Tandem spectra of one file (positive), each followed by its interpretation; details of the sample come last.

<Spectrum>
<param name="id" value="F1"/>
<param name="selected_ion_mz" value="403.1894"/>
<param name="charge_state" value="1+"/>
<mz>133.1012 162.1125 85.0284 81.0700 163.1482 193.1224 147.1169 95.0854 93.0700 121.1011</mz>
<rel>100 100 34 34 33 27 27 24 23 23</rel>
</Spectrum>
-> Ranked ion formulas (unconfirmed): C18H31N2O6S+ (score 0.53, explains 100%). If right, neutral C18H30N2O6S, [M+H]+. Assuming C18H31N2O6S+: fragments: 193.1224 C12H17O2+, 163.1482 C12H19+, 162.1125 C7H16NO3+, 147.1169 C11H15+, 133.1012 C10H13+, 121.1011 C9H13+, 95.0854 C7H11+, 93.0700 C7H9+, 85.0284 C4H5O2+, 81.0700 C6H9+. Eluted at 3.6 min.

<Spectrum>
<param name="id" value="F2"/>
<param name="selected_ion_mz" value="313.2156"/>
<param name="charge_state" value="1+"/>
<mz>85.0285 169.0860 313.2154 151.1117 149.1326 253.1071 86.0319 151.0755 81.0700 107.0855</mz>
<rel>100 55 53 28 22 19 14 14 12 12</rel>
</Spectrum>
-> Tentative composition C21H29O2+. (p = 0.86). Eluted at 3.5 min.
Assigned peaks: m/z 81.0700 C6H9+; m/z 85.0285 C4H5O2+; m/z 107.0855 C8H11+; m/z 149.1326 C11H17+; m/z 151.0755 C9H11O2+; m/z 151.1117 C10H15O+; m/z 313.2154 C21H29O2+ (precursor)

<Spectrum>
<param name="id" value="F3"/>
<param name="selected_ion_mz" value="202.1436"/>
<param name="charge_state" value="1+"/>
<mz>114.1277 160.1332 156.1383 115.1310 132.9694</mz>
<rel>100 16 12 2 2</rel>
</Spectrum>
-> [M+H]+ of C10H19NO3, probably N-Acetylaminooctanoic acid, CCCCCCC(NC(C)=O)C(=O)O. Class: Carboxylic acids and derivatives. (p = 0.73). Eluted at 3.8 min.
Assigned peaks: m/z 114.1277 C7H16N+; m/z 156.1383 C9H18NO+; m/z 160.1332 C8H18NO2+
Ranked candidates for C10H19NO3 [M+H]+: N-Acetylaminooctanoic acid, CCCCCCC(NC(C)=O)C(=O)O (73%); other (27%)

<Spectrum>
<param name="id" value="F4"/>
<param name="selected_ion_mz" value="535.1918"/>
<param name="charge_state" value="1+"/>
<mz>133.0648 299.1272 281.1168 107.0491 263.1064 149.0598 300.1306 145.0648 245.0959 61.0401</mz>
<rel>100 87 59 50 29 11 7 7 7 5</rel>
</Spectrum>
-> Tentatively N-phenylacetyl-methionine, CSCCC(NC(=O)Cc1ccccc1)C(=O)O (C13H17NO3S, [2M+H]+). Another ion of the same compound would help confirm this. (p = 0.58). Eluted at 3.5 min.
Assigned peaks: m/z 107.0491 C7H7O+; m/z 133.0648 C9H9O+; m/z 145.0648 C10H9O+; m/z 149.0598 C9H9O2+

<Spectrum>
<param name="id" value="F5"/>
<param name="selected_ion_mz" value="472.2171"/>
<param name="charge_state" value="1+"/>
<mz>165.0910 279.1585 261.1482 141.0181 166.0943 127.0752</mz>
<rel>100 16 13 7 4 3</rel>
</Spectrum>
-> Likely alpha-CEHC glucuronide, Cc1c(C)c2c(c(C)c1OC1OC(C(=O)O)C(O)C(O)C1O)CCC(C)(CCC(=O)O)O2 or a close isomer (C22H30O10, [M+NH4]+). Class: Organooxygen compounds. (p = 0.86). Eluted at 3.6 min.
Assigned peaks: m/z 141.0181 C6H5O4+; m/z 165.0910 C10H13O2+; m/z 261.1482 C16H21O3+; m/z 279.1585 C16H23O4+
Ranked candidates for C22H30O10 [M+NH4]+: alpha-CEHC glucuronide, Cc1c(C)c2c(c(C)c1OC1OC(C(=O)O)C(O)C(O)C1O)CCC(C)(CCC(=O)O)O2 (36%); other (64%)

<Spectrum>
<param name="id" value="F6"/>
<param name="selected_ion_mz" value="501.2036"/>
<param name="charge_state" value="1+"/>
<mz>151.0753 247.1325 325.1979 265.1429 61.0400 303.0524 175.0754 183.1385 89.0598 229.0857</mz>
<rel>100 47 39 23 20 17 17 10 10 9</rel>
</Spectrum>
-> Low-mass fragments fit 89.0598 C4H9O2+. Eluted at 3.7 min.

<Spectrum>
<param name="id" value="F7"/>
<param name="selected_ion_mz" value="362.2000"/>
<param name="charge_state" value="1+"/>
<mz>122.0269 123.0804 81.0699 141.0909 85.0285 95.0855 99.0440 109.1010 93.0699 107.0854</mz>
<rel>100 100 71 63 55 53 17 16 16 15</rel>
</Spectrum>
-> Tentative composition C17H32NO5S+. (p = 0.81). Eluted at 3.7 min.
Assigned peaks: m/z 81.0699 C6H9+; m/z 85.0285 C4H5O2+; m/z 93.0699 C7H9+; m/z 95.0855 C7H11+; m/z 99.0440 C5H7O2+; m/z 107.0854 C8H11+; m/z 109.1010 C8H13+; m/z 122.0269 C3H8NO2S+; m/z 123.0804 C8H11O+; m/z 141.0909 C8H13O2+

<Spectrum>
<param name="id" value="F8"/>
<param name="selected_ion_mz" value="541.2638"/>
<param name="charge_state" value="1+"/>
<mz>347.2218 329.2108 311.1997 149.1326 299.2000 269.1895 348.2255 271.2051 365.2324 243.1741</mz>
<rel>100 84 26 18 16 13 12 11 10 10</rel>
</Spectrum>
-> [M+H]+ of C27H40O11; a weak lead is CC12CCC(OC3OC(C(=O)O)C(O)C(O)C3O)CC1CCC1C2C(=O)CC2(C)C1CCC2(O)C(=O)CO or something close to it. Class: Steroids and steroid derivatives. (p = 0.52). Eluted at 3.8 min.
Assigned peaks: m/z 149.1326 C11H17+; m/z 243.1741 C17H23O+; m/z 269.1895 C19H25O+; m/z 271.2051 C19H27O+; m/z 299.2000 C20H27O2+; m/z 311.1997 C21H27O2+; m/z 329.2108 C21H29O3+; m/z 347.2218 C21H31O4+; m/z 365.2324 C21H33O5+
Ranked candidates for C27H40O11 [M+H]+: CC12CCC(OC3OC(C(=O)O)C(O)C(O)C3O)CC1CCC1C2C(=O)CC2(C)C1CCC2(O)C(=O)CO (33%); CC12CCC(O)CC1CCC1C2C(=O)CC2(C)C1CCC2(O)C(=O)COC1OC(C(=O)O)C(O)C(O)C1O (23%); other (44%)

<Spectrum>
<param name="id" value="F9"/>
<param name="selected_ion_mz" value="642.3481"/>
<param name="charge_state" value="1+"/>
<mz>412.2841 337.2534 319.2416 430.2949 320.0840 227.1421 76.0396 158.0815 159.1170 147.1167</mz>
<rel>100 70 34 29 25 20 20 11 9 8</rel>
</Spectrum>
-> [M+H]+ of C32H51NO12; a weak lead is CC(CCC(=O)NCC(=O)O)C1CCC2C3C(O)CC4CC(OC5OC(C(=O)O)C(O)C(O)C5O)CCC4(C)C3CC(O)C12C or something close to it. Class: Steroids and steroid derivatives. (p = 0.52). Eluted at 3.6 min.
Assigned peaks: m/z 76.0396 C2H6NO2+; m/z 147.1167 C11H15+; m/z 158.0815 C7H12NO3+; m/z 159.1170 C12H15+; m/z 227.1421 C16H19O+; m/z 319.2416 C24H31+; m/z 320.0840 C23H12O2+•; m/z 337.2534 C24H33O+; m/z 412.2841 C26H38NO3+; m/z 430.2949 C26H40NO4+
Ranked candidates for C32H51NO12 [M+H]+: CC(CCC(=O)NCC(=O)O)C1CCC2C3C(O)CC4CC(OC5OC(C(=O)O)C(O)C(O)C5O)CCC4(C)C3CC(O)C12C (18%); CC(CCC(=O)NCC(=O)O)C1CCC2C3CCC4CC(OC5OC(C(=O)O)C(O)C(O)C5O)CC(O)C4(C)C3CC(O)C12C (4%); CC(CCC(=O)NCC(=O)O)C1CCC2C3C(O)CC4CC(O)CCC4(C)C3CC(OC3OC(C(=O)O)C(O)C(O)C3O)C12C (in silico) (3%); other (75%)

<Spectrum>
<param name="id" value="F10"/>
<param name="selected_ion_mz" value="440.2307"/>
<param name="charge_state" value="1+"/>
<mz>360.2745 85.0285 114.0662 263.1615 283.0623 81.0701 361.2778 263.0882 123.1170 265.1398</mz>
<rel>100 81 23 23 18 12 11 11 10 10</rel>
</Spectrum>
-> C19H38NO8S+; most likely C19H37NO8S as [M+H]+. No structure assigned. Class: Fatty Acyls. A better scan would help confirm this. (p = 0.83). Eluted at 3.8 min.
Assigned peaks: m/z 81.0701 C6H9+; m/z 85.0285 C4H5O2+; m/z 123.1170 C9H15+; m/z 360.2745 C19H38NO5+
Ranked candidates for C19H37NO8S [M+H]+: C[N+](C)(C)CC(CC(=O)[O-])OC(=O)CCCCCCCCCCCOS(=O)(=O)O (in silico) (10%); CC(CCCCCCCCCC(=O)OC(CC(=O)[O-])C[N+](C)(C)C)OS(=O)(=O)O (in silico) (4%); other (86%)

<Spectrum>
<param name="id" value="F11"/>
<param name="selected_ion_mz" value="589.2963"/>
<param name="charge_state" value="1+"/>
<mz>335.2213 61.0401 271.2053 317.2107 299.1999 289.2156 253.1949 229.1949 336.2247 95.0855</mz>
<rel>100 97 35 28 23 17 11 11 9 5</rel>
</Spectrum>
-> Ranked ion formulas (unconfirmed): C27H45N2O12+ (score 0.29, explains 97%). Low-mass fragments fit 95.0855 C7H11+. Eluted at 3.6 min.

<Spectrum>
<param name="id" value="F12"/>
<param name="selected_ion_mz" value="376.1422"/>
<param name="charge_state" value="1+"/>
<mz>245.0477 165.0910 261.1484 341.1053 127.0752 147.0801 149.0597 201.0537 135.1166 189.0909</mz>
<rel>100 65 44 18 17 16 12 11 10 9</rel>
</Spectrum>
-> Tentatively Cc1c(C)c2c(c(C)c1OS(=O)(=O)O)CCC(C)(CCC(=O)O)O2 (C16H22O7S, [M+NH4]+). (p = 0.51). Eluted at 3.7 min.
Assigned peaks: m/z 127.0752 C7H11O2+; m/z 135.1166 C10H15+; m/z 147.0801 C10H11O+; m/z 149.0597 C9H9O2+; m/z 165.0910 C10H13O2+; m/z 189.0909 C12H13O2+; m/z 201.0537 C12H9O3+; m/z 245.0477 C10H13O5S+; m/z 341.1053 C16H21O6S+
Ranked candidates for C16H22O7S [M+NH4]+: Cc1c(C)c2c(c(C)c1OS(=O)(=O)O)CCC(C)(CCC(=O)O)O2 (51%); Cc1c(C)c(OS(=O)(=O)O)c(C)c(CCC2(C)CCC(=O)O2)c1O (14%); other (35%)

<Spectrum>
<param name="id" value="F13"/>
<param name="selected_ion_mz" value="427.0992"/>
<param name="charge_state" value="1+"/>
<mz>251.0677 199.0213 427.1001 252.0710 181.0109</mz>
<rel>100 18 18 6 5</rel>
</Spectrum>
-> [M+Na]+ of C20H20O9; a weak lead is Resveratrol-3-O-glucuronide, O=C(O)C1OC(Oc2cc(O)cc(C=Cc3ccc(O)cc3)c2)C(O)C(O)C1O or something close to it. (p = 0.52). Eluted at 3.7 min.
Assigned peaks: m/z 181.0109 C6H6NaO5+; m/z 199.0213 C6H8NaO6+; m/z 251.0677 C14H12NaO3+; m/z 427.1001 C20H20NaO9+ (precursor)
Ranked candidates for C20H20O9 [M+Na]+: Resveratrol-3-O-glucuronide, O=C(O)C1OC(Oc2cc(O)cc(C=Cc3ccc(O)cc3)c2)C(O)C(O)C1O (52%); Resveratrol 4'-O-glucuronide, O=C(O)C1OC(Oc2ccc(C=Cc3cc(O)cc(O)c3)cc2)C(O)C(O)C1O (17%); other (31%)

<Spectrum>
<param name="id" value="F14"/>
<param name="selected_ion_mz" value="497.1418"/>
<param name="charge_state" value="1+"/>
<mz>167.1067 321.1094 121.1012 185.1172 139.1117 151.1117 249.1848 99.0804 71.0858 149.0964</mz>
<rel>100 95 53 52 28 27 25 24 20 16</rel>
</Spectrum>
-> [M+Na]+ of C24H26O10; a weak lead is Enterolactone 3''-glucuronide, O=C1OCC(Cc2cccc(OC3OC(C(=O)O)C(O)C(O)C3O)c2)C1Cc1cccc(O)c1 or something close to it. Class: Lignan glycosides. Another ion of the same compound would help confirm this. (p = 0.51). Eluted at 3.5 min.
Assigned peaks: m/z 71.0858 C5H11+; m/z 99.0804 C6H11O+; m/z 121.1012 C9H13+; m/z 139.1117 C9H15O+; m/z 149.0964 C10H13O+; m/z 151.1117 C10H15O+; m/z 167.1067 C10H15O2+; m/z 185.1172 C10H17O3+; m/z 321.1094 C18H18NaO4+

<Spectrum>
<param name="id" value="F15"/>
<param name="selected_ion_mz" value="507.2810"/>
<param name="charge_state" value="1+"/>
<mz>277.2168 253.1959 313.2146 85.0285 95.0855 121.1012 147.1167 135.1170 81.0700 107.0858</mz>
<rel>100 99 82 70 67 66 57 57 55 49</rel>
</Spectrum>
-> C24H43O11+; most likely C24H42O11 as [M+H]+. No structure assigned. A better scan would help confirm this. (p = 0.72). Eluted at 3.8 min.
Assigned peaks: m/z 81.0700 C6H9+; m/z 85.0285 C4H5O2+; m/z 95.0855 C7H11+; m/z 107.0858 C8H11+; m/z 121.1012 C9H13+; m/z 135.1170 C10H15+; m/z 147.1167 C11H15+; m/z 253.1959 C19H25+; m/z 277.2168 C18H29O2+

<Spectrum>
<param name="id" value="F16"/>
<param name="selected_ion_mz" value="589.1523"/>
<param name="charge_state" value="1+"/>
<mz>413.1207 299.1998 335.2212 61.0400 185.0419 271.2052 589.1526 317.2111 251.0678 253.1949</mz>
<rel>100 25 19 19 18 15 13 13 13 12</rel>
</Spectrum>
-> [M+Na]+ of C26H30O14; a weak lead is O=C(O)C1OC(Oc2ccc(C=Cc3cc(O)cc(OC4OC(CO)C(O)C(O)C4O)c3)cc2)C(O)C(O)C1O or something close to it. (p = 0.50). Eluted at 3.6 min.
Assigned peaks: m/z 185.0419 C6H10NaO5+; m/z 251.0678 C14H12NaO3+; m/z 253.1949 C19H25+; m/z 271.2052 C19H27O+; m/z 299.1998 C20H27O2+; m/z 413.1207 C20H22NaO8+; m/z 589.1526 C26H30NaO14+ (precursor)

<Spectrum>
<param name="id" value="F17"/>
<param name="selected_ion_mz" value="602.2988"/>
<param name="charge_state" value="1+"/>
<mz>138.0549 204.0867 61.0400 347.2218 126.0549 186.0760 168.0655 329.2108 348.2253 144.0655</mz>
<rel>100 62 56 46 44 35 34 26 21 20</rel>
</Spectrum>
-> Low-mass fragments fit 168.0655 C8H10NO3+, 144.0655 C6H10NO3+, 138.0549 C7H8NO2+, 126.0549 C6H8NO2+. Eluted at 3.7 min.

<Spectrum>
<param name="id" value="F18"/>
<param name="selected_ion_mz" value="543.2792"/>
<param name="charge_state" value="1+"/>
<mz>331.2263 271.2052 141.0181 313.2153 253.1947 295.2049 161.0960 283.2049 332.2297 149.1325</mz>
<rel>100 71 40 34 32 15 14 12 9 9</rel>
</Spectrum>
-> [M+H]+ of C27H42O11; a weak lead is Cortolone-3-glucuronide, CC12CC(OC3OC(C(=O)O)C(O)C(O)C3O)CCC1CCC1C2C(=O)CC2(C)C1CCC2(O)C(O)CO or something close to it. Class: Steroids and steroid derivatives. (p = 0.50). Eluted at 3.7 min.
Assigned peaks: m/z 141.0181 C6H5O4+; m/z 149.1325 C11H17+; m/z 161.0960 C11H13O+; m/z 253.1947 C19H25+; m/z 271.2052 C19H27O+; m/z 283.2049 C20H27O+; m/z 295.2049 C21H27O+; m/z 313.2153 C21H29O2+; m/z 331.2263 C21H31O3+
Ranked candidates for C27H42O11 [M+H]+: CC12CCC(OC3OC(C(=O)O)C(O)C(O)C3O)CC1CCC1C2C(=O)CC2(C)C1CCC2(O)C(O)CO (16%); Cortolone-3-glucuronide, CC12CC(OC3OC(C(=O)O)C(O)C(O)C3O)CCC1CCC1C2C(=O)CC2(C)C1CCC2(O)C(O)CO (7%); CC12CCC(O)CC1CCC1C2C(O)CC2(C)C1CCC2(O)C(=O)COC1OC(C(=O)O)C(O)C(O)C1O (4%); other (73%)

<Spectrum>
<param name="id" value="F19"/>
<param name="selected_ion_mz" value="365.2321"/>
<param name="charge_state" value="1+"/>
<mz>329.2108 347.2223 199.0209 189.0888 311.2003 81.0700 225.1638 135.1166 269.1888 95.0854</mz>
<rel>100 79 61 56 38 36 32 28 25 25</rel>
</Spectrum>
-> [M+H]+ of C21H32O5; a weak lead is Tetrahydrocortisone, CC12CCC(O)CC1CCC1C2C(=O)CC2(C)C1CCC2(O)C(=O)CO or something close to it. Class: Steroids and steroid derivatives. (p = 0.60). Eluted at 3.7 min.
Assigned peaks: m/z 81.0700 C6H9+; m/z 95.0854 C7H11+; m/z 135.1166 C10H15+; m/z 269.1888 C19H25O+; m/z 311.2003 C21H27O2+; m/z 329.2108 C21H29O3+; m/z 347.2223 C21H31O4+
Ranked candidates for C21H32O5 [M+H]+: Tetrahydrocortisone, CC12CCC(O)CC1CCC1C2C(=O)CC2(C)C1CCC2(O)C(=O)CO (41%); 18-Hydroxy-11-dehydrotetrahydrocorticosterone, CC12CCC(O)CC1CCC1C2C(=O)CC2(CO)C(C(=O)CO)CCC12 (9%); CC12C=CC(=O)CC1CCC1C2CCC2(C)C1C(O)CC2(O)C(O)CO (4%); CC12C(=CC(=O)CC1O)CCC1C2CCC2(C)C1CCC2(O)C(O)CO (4%); other (42%)

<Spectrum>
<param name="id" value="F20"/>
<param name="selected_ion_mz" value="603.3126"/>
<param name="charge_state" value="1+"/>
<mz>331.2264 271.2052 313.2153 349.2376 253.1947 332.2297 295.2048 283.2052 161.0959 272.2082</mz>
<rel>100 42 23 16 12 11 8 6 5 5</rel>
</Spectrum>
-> Ranked ion formulas (unconfirmed): C28H47N2O12+ (score 0.14, explains 100%). Eluted at 3.5 min.

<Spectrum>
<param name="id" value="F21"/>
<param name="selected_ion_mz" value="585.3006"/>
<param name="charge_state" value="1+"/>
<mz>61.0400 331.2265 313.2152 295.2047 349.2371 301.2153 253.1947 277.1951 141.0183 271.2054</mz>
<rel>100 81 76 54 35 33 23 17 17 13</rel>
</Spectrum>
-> Ranked ion formulas (unconfirmed): C28H45N2O11+ (score 0.26, explains 100%). Low-mass fragments fit 141.0183 C6H5O4+. Eluted at 3.6 min.

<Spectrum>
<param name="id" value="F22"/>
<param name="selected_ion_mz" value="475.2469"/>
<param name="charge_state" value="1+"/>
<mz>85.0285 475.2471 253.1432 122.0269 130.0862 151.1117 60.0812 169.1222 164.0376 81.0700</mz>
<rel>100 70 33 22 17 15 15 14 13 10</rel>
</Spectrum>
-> C22H39N2O7S+; most likely C22H38N2O7S as [M+H]+. No structure assigned. (p = 0.79). Eluted at 3.8 min.
Assigned peaks: m/z 60.0812 C3H10N+; m/z 81.0700 C6H9+; m/z 85.0285 C4H5O2+; m/z 122.0269 C3H8NO2S+; m/z 130.0862 C6H12NO2+; m/z 151.1117 C10H15O+; m/z 164.0376 C5H10NO3S+; m/z 169.1222 C10H17O2+; m/z 253.1432 C14H21O4+; m/z 475.2471 C22H39N2O7S+ (precursor)
Ranked candidates for C22H38N2O7S [M+H]+: CCCCCC=CC(CC(=O)OC(CC(=O)[O-])C[N+](C)(C)C)SCC(NC(C)=O)C(=O)O (in silico) (15%); other (85%)

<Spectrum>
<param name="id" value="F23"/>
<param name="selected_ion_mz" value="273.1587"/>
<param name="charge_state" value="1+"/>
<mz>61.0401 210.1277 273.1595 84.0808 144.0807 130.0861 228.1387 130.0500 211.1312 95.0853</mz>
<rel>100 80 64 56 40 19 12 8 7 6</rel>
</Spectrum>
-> C16H21N2O2+; most likely C16H20N2O2 as [M+H]+. No structure assigned. Class: Carboxylic acids and derivatives. (p = 0.87). Eluted at 3.7 min.
Assigned peaks: m/z 84.0808 C5H10N+; m/z 95.0853 C7H11+; m/z 130.0861 C6H12NO2+; m/z 144.0807 C10H10N+; m/z 210.1277 C15H16N+; m/z 228.1387 C15H18NO+; m/z 273.1595 C16H21N2O2+ (precursor)

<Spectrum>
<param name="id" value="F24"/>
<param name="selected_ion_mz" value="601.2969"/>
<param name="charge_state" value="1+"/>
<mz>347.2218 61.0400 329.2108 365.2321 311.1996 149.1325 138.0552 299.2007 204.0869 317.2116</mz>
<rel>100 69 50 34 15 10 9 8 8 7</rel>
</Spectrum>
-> Ranked ion formulas (unconfirmed): C28H45N2O12+ (score 0.21, explains 97%). Low-mass fragments fit 149.1325 C11H17+, 138.0552 C7H8NO2+. Eluted at 3.7 min.

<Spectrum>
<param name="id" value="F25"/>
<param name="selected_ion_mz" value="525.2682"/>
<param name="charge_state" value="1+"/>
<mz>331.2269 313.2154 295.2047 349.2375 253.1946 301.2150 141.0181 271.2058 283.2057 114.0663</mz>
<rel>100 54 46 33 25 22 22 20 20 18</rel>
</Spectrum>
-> C27H41O10+; most likely C27H40O10 as [M+H]+. No structure assigned. Class: Steroids and steroid derivatives. (p = 0.90). Eluted at 3.6 min.
Assigned peaks: m/z 141.0181 C6H5O4+; m/z 253.1946 C19H25+; m/z 271.2058 C19H27O+; m/z 283.2057 C20H27O+; m/z 295.2047 C21H27O+; m/z 301.2150 C20H29O2+; m/z 313.2154 C21H29O2+; m/z 331.2269 C21H31O3+; m/z 349.2375 C21H33O4+
Ranked candidates: CC12CC(=O)C3C(CCC4CC(OC5OC(C(=O)O)C(O)C(O)C5O)CCC43C)C1CCC2C(=O)CO as [M+H]+ (17%); Cortolone-3-glucuronide, CC12CC(OC3OC(C(=O)O)C(O)C(O)C3O)CCC1CCC1C2C(=O)CC2(C)C1CCC2(O)C(O)CO as [M+H-H2O]+ (11%); CC12CC(=O)C3C(CCC4CC(O)CCC43C)C1CCC2C(=O)COC1OC(C(=O)O)C(O)C(O)C1O as [M+H]+ (10%); other (62%)

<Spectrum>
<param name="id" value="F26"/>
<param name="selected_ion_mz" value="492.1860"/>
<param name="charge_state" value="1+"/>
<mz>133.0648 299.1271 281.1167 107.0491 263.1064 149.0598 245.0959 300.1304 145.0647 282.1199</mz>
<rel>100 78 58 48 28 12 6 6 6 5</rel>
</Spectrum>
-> [M+NH4]+ of C24H26O10; a weak lead is Enterolactone 3''-glucuronide, O=C1OCC(Cc2cccc(OC3OC(C(=O)O)C(O)C(O)C3O)c2)C1Cc1cccc(O)c1 or something close to it. (p = 0.52). Eluted at 3.5 min.
Assigned peaks: m/z 107.0491 C7H7O+; m/z 133.0648 C9H9O+; m/z 145.0647 C10H9O+; m/z 149.0598 C9H9O2+; m/z 245.0959 C18H13O+; m/z 263.1064 C18H15O2+; m/z 281.1167 C18H17O3+; m/z 299.1271 C18H19O4+
Ranked candidates for C24H26O10 [M+NH4]+: Enterolactone 3''-glucuronide, O=C1OCC(Cc2cccc(OC3OC(C(=O)O)C(O)C(O)C3O)c2)C1Cc1cccc(O)c1 (26%); Enterolactone 3'-glucuronide, O=C1OCC(Cc2cccc(O)c2)C1Cc1cccc(OC2OC(C(=O)O)C(O)C(O)C2O)c1 (24%); other (50%)

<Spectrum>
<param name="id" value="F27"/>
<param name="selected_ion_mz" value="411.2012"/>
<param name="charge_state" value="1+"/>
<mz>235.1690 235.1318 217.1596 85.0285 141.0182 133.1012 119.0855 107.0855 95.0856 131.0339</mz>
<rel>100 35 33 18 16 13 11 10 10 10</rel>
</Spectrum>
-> C21H31O8+; most likely C21H30O8 as [M+H]+. No structure assigned. (p = 0.75). Eluted at 3.5 min.
Assigned peaks: m/z 85.0285 C4H5O2+; m/z 95.0856 C7H11+; m/z 107.0855 C8H11+; m/z 119.0855 C9H11+; m/z 131.0339 C5H7O4+; m/z 133.1012 C10H13+; m/z 141.0182 C6H5O4+; m/z 217.1596 C15H21O+; m/z 235.1318 C14H19O3+; m/z 235.1690 C15H23O2+
Ranked candidates for C21H30O8 [M+H]+: AR-1C4972, CC1CCC2C(C(=O)OC3OC(C(=O)O)C(O)C(O)C3O)=CC3CC(C)(C)CC132 (26%); other (74%)

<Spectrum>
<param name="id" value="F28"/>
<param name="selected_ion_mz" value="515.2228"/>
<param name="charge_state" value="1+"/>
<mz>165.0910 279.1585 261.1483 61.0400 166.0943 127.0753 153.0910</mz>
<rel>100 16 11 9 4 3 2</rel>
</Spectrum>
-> Ranked ion formulas (unconfirmed): C23H35N2O11+ (score 0.60, explains 100%). Assuming C23H35N2O11+: fragment formulas: 279.1585 C16H23O4+, 261.1483 C16H21O3+, 165.0910 C10H13O2+. Eluted at 3.6 min.

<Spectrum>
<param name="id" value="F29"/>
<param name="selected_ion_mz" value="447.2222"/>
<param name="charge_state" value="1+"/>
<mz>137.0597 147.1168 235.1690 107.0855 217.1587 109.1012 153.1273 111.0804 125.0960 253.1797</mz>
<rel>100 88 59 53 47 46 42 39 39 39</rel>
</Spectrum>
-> C21H35O10+; most likely C21H34O10 as [M+H]+. No structure assigned. (p = 0.79). Eluted at 3.6 min.
Assigned peaks: m/z 107.0855 C8H11+; m/z 109.1012 C8H13+; m/z 111.0804 C7H11O+; m/z 125.0960 C8H13O+; m/z 137.0597 C8H9O2+; m/z 147.1168 C11H15+; m/z 153.1273 C10H17O+; m/z 217.1587 C15H21O+; m/z 235.1690 C15H23O2+; m/z 253.1797 C15H25O3+

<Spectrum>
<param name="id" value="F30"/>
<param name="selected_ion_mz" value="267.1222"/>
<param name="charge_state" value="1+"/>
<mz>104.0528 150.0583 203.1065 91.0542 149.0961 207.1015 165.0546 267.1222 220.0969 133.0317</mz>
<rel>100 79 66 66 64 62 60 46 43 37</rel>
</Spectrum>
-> Tentative composition C14H19O5+. A better scan would help confirm this. (p = 0.78). Eluted at 3.6 min.
Assigned peaks: m/z 91.0542 C7H7+; m/z 149.0961 C10H13O+; m/z 165.0546 C9H9O3+; m/z 203.1065 C13H15O2+; m/z 207.1015 C12H15O3+; m/z 267.1222 C14H19O5+ (precursor)

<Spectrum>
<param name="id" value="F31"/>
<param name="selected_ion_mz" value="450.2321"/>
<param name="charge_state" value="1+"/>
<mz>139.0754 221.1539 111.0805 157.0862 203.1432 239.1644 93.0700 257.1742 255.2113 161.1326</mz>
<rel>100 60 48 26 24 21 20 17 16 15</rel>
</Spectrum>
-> C20H36NO10+; most likely C20H32O10 as [M+NH4]+. No structure assigned. (p = 0.77). Eluted at 3.5 min.
Assigned peaks: m/z 93.0700 C7H9+; m/z 111.0805 C7H11O+; m/z 139.0754 C8H11O2+; m/z 157.0862 C8H13O3+; m/z 161.1326 C12H17+; m/z 203.1432 C14H19O+; m/z 221.1539 C14H21O2+; m/z 239.1644 C14H23O3+; m/z 255.2113 C19H27+; m/z 257.1742 C14H25O4+

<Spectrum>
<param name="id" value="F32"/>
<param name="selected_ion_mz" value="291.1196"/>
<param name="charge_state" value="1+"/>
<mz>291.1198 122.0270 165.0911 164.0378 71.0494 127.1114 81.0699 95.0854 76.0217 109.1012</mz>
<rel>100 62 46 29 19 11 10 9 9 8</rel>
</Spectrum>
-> Tentative composition C14H20NaO5+. Another ion of the same compound would help confirm this. (p = 0.80). Eluted at 3.8 min.
Assigned peaks: m/z 71.0494 C4H7O+; m/z 81.0699 C6H9+; m/z 95.0854 C7H11+; m/z 109.1012 C8H13+; m/z 127.1114 C8H15O+; m/z 165.0911 C10H13O2+; m/z 291.1198 C14H20NaO5+ (precursor)

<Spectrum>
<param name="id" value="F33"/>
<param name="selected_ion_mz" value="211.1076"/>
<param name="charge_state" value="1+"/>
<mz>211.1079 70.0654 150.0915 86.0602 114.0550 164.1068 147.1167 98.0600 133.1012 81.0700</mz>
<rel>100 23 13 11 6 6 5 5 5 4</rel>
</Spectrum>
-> C10H15N2O3+; most likely C10H14N2O3 as [M+H]+. No structure assigned. (p = 0.76). Eluted at 3.5 min.
Assigned peaks: m/z 70.0654 C4H8N+; m/z 81.0700 C6H9+; m/z 86.0602 C4H8NO+; m/z 98.0600 C5H8NO+; m/z 114.0550 C5H8NO2+; m/z 150.0915 C9H12NO+; m/z 211.1079 C10H15N2O3+ (precursor)
Ranked candidates for C10H14N2O3 [M+H]+: Cyclic-Pro-hyp, O=C1C2CC(O)CN2C(=O)C2CCCN12 (21%); other (79%)

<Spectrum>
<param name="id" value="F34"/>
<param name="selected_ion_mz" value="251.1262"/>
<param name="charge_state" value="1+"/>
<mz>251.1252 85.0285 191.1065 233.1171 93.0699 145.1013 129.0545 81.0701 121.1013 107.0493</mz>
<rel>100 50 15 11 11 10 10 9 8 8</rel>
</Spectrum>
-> Precursor loses C2H4O2 to 191.1065. Low-mass fragments fit 145.1013 C11H13+, 129.0545 C6H9O3+, 121.1013 C9H13+, 107.0493 C7H7O+, 93.0699 C7H9+, 85.0285 C4H5O2+, 81.0701 C6H9+. Eluted at 3.7 min.

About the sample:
Species: Homo sapiens
Mass spectrometer: Q Exactive
Study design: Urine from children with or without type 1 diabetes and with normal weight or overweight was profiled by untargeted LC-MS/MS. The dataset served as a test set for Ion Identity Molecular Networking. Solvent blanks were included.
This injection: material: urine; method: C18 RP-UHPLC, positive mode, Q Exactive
Dataset: IIN - Seed Urine Data
Keywords: Urine, Diabetes, Human
Accession: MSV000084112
